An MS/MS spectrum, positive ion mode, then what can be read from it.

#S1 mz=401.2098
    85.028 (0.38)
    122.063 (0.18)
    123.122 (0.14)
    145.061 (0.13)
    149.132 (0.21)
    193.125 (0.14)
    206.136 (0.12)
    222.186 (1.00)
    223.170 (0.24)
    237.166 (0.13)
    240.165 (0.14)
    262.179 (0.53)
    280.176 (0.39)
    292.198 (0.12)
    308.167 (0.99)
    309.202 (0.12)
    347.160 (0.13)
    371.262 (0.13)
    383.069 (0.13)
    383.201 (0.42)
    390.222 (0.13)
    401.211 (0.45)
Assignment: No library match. No formula scored well. Small ions: 149.132 C11H17+, 85.028 C4H5O2+. Eluted at 318 s.

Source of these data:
Organism or sample type: Mus musculus
Acquired on: maXis
Preparation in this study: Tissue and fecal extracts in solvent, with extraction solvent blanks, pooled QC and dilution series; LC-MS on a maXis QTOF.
Title: CalTech murine model autism study
MassIVE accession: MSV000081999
